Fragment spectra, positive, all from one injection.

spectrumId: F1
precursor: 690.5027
109.100=9 "C8H13+"
111.045=3
118.087=3
121.098=6
123.116=5 "C9H15+"
135.117=4
149.131=4
172.110=3
237.220=8 "C16H29O+"
239.237=14 "C16H31O+"
240.232=6 "C15H30NO+"
275.019=3
280.264=3
282.274=6
311.258=3
313.275=4
344.154=3
347.185=3
377.094=4
401.128=3
415.136=4
547.470=10
548.477=6 "C31H67NO4P+ (C6H6O4 lost)"
549.486=100 "C35H65O4+ (C2H8NO4P lost)"
550.492=42 "C31H69NO4P+ (C6H4O4 lost)"
551.497=63
552.499=14
553.526=3
//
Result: Likely formula C37H72NO8P ([M+H]+, ion C37H73NO8P+). Confidence 0.92. RT 658 s.

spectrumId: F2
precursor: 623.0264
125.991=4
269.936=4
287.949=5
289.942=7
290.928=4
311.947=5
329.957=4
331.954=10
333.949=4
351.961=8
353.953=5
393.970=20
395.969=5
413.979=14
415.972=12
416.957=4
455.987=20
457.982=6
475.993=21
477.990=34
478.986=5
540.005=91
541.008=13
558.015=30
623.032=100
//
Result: Likely inorganic or metal-containing ion. Confidence 0.80. RT 382 s.

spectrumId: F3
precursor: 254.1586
97.907=4
98.062=6 "C5H8NO+ (C6H12N4O lost)"
100.080=3
105.033=2
119.035=3
125.073=8
136.060=18
137.063=4
155.075=2
156.081=6
162.059=4
166.094=2
167.115=24
168.126=4
169.131=13
170.132=2
194.122=5
195.113=100 "C10H15N2O2+ (CH5N3 lost)"
196.115=23
197.128=25 "C10H17N2O2+ (CH3N3 lost)"
202.986=2
207.105=3
207.879=3
229.102=3
232.019=3
237.132=4
239.152=3
249.134=3
//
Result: Tentatively Verpacamide A, NC(N)=NCCCC1NC(=O)C2CCCN2C1=O or a related isomer (C11H19N5O2, [M+H]+). Confidence 0.59. RT 460 s.
Candidates for C11H19N5O2 [M+H]+, with the chance of each: Verpacamide A, NC(N)=NCCCC1NC(=O)C2CCCN2C1=O 59% | something else 41%

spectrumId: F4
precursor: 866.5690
123.114=3
151.148=5 "C11H19+"
152.067=4
187.113=3
188.081=6
206.099=6
211.073=4
220.036=10 "C7H11NO5P+"
221.043=4
233.223=3
239.238=5 "C16H31O+"
259.991=4
285.129=3
304.086=9
313.270=4
341.109=3
376.195=4
451.213=4
562.492=6 "C32H69NO4P+"
563.501=100
564.507=47
565.474=3
565.512=16
653.082=3
731.395=3
782.536=4
848.560=5 "C44H83NO12P+ (H2O lost)"
864.591=5
//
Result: Best ion formula, uncertain: C44H85NO13P+. Confidence 0.66. RT 686 s.

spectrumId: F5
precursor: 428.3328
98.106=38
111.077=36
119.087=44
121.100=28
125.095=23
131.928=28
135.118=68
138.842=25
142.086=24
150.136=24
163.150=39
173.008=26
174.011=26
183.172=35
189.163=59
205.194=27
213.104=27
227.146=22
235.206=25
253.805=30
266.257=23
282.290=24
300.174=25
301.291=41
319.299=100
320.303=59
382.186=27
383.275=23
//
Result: Losses from the precursor: C2H7N to 383.275. Small ions: 163.150 C12H19+, 135.118 C10H15+. Formula: undetermined. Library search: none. RT 712 s.

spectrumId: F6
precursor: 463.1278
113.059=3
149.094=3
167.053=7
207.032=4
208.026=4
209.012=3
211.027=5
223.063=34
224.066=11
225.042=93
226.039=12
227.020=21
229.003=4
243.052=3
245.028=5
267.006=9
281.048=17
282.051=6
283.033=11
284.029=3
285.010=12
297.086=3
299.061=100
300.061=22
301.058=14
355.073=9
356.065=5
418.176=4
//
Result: Formula: undetermined. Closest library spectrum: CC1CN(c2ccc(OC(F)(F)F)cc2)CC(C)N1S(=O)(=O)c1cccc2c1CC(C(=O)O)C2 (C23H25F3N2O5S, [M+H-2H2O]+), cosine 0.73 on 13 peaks; too weak to name it. RT 698 s.

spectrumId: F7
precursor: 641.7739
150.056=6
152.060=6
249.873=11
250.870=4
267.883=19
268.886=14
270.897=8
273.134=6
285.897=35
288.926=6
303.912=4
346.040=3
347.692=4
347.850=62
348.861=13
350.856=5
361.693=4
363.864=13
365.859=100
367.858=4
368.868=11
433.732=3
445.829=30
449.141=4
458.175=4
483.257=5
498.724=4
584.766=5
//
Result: Likely inorganic or metal-containing ion. Confidence 0.80. RT 258 s.

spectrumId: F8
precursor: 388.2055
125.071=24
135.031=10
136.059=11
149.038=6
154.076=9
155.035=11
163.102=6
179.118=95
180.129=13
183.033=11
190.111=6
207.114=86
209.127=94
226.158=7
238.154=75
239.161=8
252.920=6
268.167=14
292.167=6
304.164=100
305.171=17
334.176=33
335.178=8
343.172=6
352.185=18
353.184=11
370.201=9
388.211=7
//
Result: Losses from the precursor: 2 H2O to 352.185, 3 H2O to 334.176. Formula: undetermined. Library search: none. RT 289 s.

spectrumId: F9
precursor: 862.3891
136.063=5
166.087=4
169.135=23 "C9H17N2O+"
181.102=7 "C14H13+"
197.131=12 "C15H17+"
209.092=4
263.138=100 "C14H19N2O3+"
264.139=14
275.103=4
298.174=4
326.170=61
327.174=13
372.156=38
373.160=6
374.172=5
392.185=8
423.219=5
443.227=18
444.227=8
445.236=4
468.259=4
471.225=43
472.229=11
588.301=7
589.308=5
592.312=4
600.265=17
601.262=6
//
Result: Likely formula C43H55N7O12 ([M+H]+, ion C43H56N7O12+). Confidence 0.79. RT 583 s.

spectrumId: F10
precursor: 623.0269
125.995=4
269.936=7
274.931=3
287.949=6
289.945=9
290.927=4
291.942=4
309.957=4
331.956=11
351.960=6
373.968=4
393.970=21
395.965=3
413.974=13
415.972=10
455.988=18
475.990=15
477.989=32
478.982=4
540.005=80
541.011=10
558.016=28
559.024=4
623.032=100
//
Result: Likely inorganic or metal-containing ion. Confidence 0.80. RT 690 s.

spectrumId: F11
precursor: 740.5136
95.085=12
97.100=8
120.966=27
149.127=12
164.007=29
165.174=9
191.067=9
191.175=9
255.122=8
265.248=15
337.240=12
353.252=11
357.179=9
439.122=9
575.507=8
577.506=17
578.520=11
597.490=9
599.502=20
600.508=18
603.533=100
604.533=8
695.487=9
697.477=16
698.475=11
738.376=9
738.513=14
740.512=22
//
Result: Small ions: 149.127 C6H17N2O2+, 97.100 C7H13+. Formula: undetermined. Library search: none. RT 668 s.

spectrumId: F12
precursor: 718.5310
95.085=3
97.101=4 "C7H13+"
98.108=3
123.119=3
135.117=4 "C10H15+"
165.175=3
179.183=2
237.223=4
239.239=9 "C16H31O+"
247.247=2
265.253=6 "C18H33O+"
266.257=2
308.295=5 "C20H38NO+"
339.286=5 "C21H39O3+"
575.502=21 "C37H67O4+ (C2H10NO4P lost)"
576.508=15 "C33H71NO4P+ (C6H6O4 lost)"
577.516=100 "C37H69O4+ (C2H8NO4P lost)"
578.523=23 "C33H73NO4P+ (C6H4O4 lost)"
579.526=8
580.543=3
622.040=2
//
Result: Likely formula C39H76NO8P ([M+H]+, ion C39H77NO8P+). A better scan would help confirm this. Confidence 0.91. RT 643 s.

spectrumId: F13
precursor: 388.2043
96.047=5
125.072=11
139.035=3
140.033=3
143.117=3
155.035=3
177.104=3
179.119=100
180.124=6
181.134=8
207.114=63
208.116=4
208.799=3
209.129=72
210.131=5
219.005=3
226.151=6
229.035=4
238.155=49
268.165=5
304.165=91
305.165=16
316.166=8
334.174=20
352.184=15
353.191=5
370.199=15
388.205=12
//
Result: Losses from the precursor: 2 H2O to 352.184, 3 H2O to 334.174. Formula: undetermined. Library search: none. RT 300 s.

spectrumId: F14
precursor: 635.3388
126.057=6
136.059=7
167.119=2
181.097=3
183.149=7 "C10H19N2O+"
189.093=3
195.111=6
201.124=4 "C9H17N2O3+"
209.094=5
211.144=6 "C11H19N2O2+"
217.118=54
218.119=10
229.124=3
229.157=7 "C16H21O+"
294.180=6
296.163=14
314.171=100 "C14H24N3O5+"
315.171=14
316.176=3
322.179=2
348.068=14
349.079=3
391.224=8
419.221=4
420.230=2
427.252=6
617.324=4 "C30H45N6O8+ (H2O lost)"
618.328=3
//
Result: Likely formula C30H46N6O9 ([M+H]+, ion C30H47N6O9+). Confidence 0.89. RT 545 s.
Candidates for C30H46N6O9 [M+H]+, with the chance of each: CC(C)CC(NC(=O)C1CCCN1C(=O)C1CCC(=O)N1)C(=O)N1CCCC1C(=O)N1CCCC1C(=O)NC(C(=O)O)C(C)O (in silico) 13% | CCC(C)C(NC(=O)C1CCCN1C(=O)C1CCC(=O)N1)C(=O)N1CCCC1C(=O)N1CCCC1C(=O)NC(C(=O)O)C(C)O (in silico) 3% | something else 84%

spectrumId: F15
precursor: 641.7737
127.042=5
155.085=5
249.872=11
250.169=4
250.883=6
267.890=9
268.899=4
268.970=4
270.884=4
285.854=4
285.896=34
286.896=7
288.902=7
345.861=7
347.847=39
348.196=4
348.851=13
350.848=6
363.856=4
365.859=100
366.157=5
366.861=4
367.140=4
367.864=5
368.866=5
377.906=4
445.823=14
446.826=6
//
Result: Likely inorganic or metal-containing ion. Confidence 0.80. RT 259 s.

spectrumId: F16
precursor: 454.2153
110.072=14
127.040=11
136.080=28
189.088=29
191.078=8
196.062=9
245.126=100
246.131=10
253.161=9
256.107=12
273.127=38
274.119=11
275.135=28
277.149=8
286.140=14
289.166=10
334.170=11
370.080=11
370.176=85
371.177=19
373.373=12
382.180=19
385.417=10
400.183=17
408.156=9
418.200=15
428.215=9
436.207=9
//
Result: Losses from the precursor: 3 H2O to 400.183. Tentative formulas, best first: C25H32N3O3S+, score 0.37; C21H32N3O8+, score 0.08. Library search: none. RT 313 s.

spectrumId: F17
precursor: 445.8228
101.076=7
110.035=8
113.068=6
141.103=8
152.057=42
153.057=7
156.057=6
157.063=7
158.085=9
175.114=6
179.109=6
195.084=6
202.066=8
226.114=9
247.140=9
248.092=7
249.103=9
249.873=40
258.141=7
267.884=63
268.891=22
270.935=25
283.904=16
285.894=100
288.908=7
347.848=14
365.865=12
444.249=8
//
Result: Losses from the precursor: SO3 to 365.865, H3PO4 to 347.848. Formula: undetermined. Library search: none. RT 253 s.

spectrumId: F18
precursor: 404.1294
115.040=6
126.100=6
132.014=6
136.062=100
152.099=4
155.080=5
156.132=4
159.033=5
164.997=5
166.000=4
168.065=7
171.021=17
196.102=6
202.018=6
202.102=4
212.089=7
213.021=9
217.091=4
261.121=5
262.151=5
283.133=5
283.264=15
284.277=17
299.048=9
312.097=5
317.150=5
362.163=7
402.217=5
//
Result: Tentative formulas, best first: C19H22N3O5S+, score 0.11. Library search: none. RT 615 s.

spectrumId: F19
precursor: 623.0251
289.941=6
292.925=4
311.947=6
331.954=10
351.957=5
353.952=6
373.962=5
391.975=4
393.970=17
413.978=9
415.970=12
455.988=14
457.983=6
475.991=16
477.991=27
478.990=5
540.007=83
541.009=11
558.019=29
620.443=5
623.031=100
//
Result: Likely inorganic or metal-containing ion. Confidence 0.80. RT 722 s.

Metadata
Species named by the depositors: Colostethus panamansis
MS platform: maXis
Run details: extract: ethyl acetate; setting: ventral skin; medium: R2A broth
Dataset: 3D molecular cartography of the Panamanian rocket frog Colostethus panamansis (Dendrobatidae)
